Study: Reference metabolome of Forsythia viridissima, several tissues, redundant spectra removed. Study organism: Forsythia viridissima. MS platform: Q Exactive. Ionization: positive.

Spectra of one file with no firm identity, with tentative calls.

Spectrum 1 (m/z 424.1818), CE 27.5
strong (>30%): 167.071 [C9H11O3+] 227.092 [C11H15O5+] 177.055 [C10H9O3+]
medium (5-30%): 209.081 [C11H13O4+] 137.060 [C8H9O2+] 85.029 [C4H5O2+] 149.060 [C9H9O2+] 121.065 [C8H9O+] 56.966 98.976 97.029 [C5H5O2+] 150.992 91.055 [C7H7+]
weak (<5%): 107.050 [C7H7O+] 131.049 [C9H7O+] 211.097 [C11H15O4+] 69.034 [C4H5O+] 132.981 159.044 163.039 93.071 219.017 250.032 79.055 103.055 140.047 147.033 249.029
Call: [M+NH4]+ of C17H26O11; a weak lead is COc1cc(C(O)C(CO)OC2OC(CO)C(O)C(O)C2O)cc(OC)c1O or something close to it. (p = 0.51).
Structure candidates for C17H26O11 [M+NH4]+, most likely first: COc1cc(C(O)C(O)CO)cc(OC)c1OC1OC(CO)C(O)C(O)C1O: 0.15 | COc1cc(C(O)C(CO)OC2OC(CO)C(O)C(O)C2O)cc(OC)c1O: 0.13 | COc1cc(C(OC2OC(CO)C(O)C(O)C2O)C(O)CO)cc(OC)c1O: 0.12 | COc1cc(C(O)C(O)COC2OC(CO)C(O)C(O)C2O)cc(OC)c1O: 0.03 | none of these: 0.57

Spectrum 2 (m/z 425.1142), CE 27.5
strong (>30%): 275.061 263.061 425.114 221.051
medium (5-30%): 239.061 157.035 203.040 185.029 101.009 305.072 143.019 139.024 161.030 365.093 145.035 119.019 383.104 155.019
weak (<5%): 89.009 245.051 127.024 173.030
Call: Precursor loses C6H10O5 to 263.061. Formula candidates: C20H22N2NaO5S+ (94% of fragment height). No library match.

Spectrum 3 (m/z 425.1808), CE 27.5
strong (>30%): 121.029 [C7H5O2+]
medium (5-30%): 124.040 139.039 [C7H7O3+] 283.081 [C13H15O7+] 106.029 125.043 95.050 [C6H7O+] 81.034 [C5H5O+] 85.029 [C4H5O2+] 97.029 [C5H5O2+] 107.086 [C8H11+] 269.085 164.071
weak (<5%): 407.152 69.034 [C4H5O+] 265.070 109.029 [C6H5O2+] 268.082 361.176 85.065 127.039 107.033 79.055 81.070
Call: Ion formula probably C21H29O9+. (p = 0.83)

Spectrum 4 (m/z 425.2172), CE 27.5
strong (>30%): 95.086 [C7H11+] 81.071 [C6H9+] 107.086 [C8H11+] 109.102 [C8H13+] 93.071 [C7H9+] 119.086 [C9H11+] 105.070 [C8H9+] 121.101 [C9H13+] 175.149 [C13H19+] 85.029 [C4H5O2+] 133.102 [C10H13+]
medium (5-30%): 145.101 [C11H13+] 159.117 [C12H15+] 67.055 [C5H7+] 69.034 [C4H5O+] 173.133 [C13H17+] 69.071 [C5H9+] 303.196 [C19H27O3+] 123.117 [C9H15+] 177.164 [C13H21+] 79.055 [C6H7+] 407.207 [C22H31O7+ loss of H2O] 91.055 [C7H7+] 135.117 [C10H15+] 131.086 [C10H11+] 147.117 [C11H15+] 161.133 [C12H17+] 219.175 [C15H23O+]
Call: Ion C22H33O8+, likely [M+H]+ of C22H32O8; structure open. (p = 0.78)

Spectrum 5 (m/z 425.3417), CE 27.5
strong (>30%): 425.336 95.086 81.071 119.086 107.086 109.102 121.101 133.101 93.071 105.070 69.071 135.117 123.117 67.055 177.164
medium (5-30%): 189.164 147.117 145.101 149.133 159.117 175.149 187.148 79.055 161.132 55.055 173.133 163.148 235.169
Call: By mass alone: 173.133 C13H17+, 163.148 C12H19+, 159.117 C12H15+, 149.133 C11H17+, 147.117 C11H15+, 145.101 C11H13+, 135.117 C10H15+, 133.101 C10H13+, 123.117 C9H15+, 121.101 C9H13+, 119.086 C9H11+, 109.102 C8H13+, 107.086 C8H11+, 105.070 C8H9+, 95.086 C7H11+, 93.071 C7H9+, 79.055 C6H7+. No formula scored well. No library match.

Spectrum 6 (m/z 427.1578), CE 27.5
strong (>30%): 150.078 [C6H8N5+]
medium (5-30%): 295.115 [C11H15N6O4+]
Call: Tentatively CC(O)C(NC(=O)N(C)c1ncnc2c1ncn2C1OC(CO)C(O)C1O)C(=O)O (C16H22N6O8, [M+H]+). Likely class: Purine nucleosides. (p = 0.51).
Structure candidates for C16H22N6O8 [M+H]+, most likely first: CC(O)C(NC(=O)N(C)c1ncnc2c1ncn2C1OC(CO)C(O)C1O)C(=O)O: 0.51 | none of these: 0.49

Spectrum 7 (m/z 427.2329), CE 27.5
strong (>30%): 265.180 [C16H25O3+] 165.128 [C11H17O+] 85.029 [C4H5O2+] 247.169 [C16H23O2+]
medium (5-30%): 95.050 [C6H7O+] 83.050 [C5H7O+] 69.034 [C4H5O+] 55.055 [C4H7+] 107.086 [C8H11+] 427.235 [precursor] 97.029 [C5H5O2+] 101.060 [C5H9O2+] 119.086 [C9H11+] 127.039 [C6H7O3+] 135.081 [C9H11O+] 93.070 [C7H9+] 81.071 [C6H9+] 109.065 [C7H9O+] 69.071 [C5H9+] 145.101 [C11H13+] 121.101 [C9H13+] 105.070 [C8H9+] 109.102 [C8H13+] 135.117 [C10H15+] 163.112 [C11H15O+] 81.034 [C5H5O+] 95.086 [C7H11+] 147.117 [C11H15+]
Call: Ion C22H35O8+, likely [M+H]+ of C22H34O8; structure open. (p = 0.75)

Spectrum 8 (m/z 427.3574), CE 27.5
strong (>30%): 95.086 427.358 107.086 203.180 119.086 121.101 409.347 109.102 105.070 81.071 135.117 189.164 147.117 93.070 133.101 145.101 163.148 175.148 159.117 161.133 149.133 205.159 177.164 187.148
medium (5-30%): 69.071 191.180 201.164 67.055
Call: Precursor loses H2O to 409.347. By mass alone: 163.148 C12H19+, 161.133 C12H17+, 159.117 C12H15+, 149.133 C11H17+, 147.117 C11H15+, 145.101 C11H13+, 135.117 C10H15+, 133.101 C10H13+, 121.101 C9H13+, 119.086 C9H11+, 109.102 C8H13+, 107.086 C8H11+, 105.070 C8H9+, 95.086 C7H11+, 93.070 C7H9+. No formula scored well. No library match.
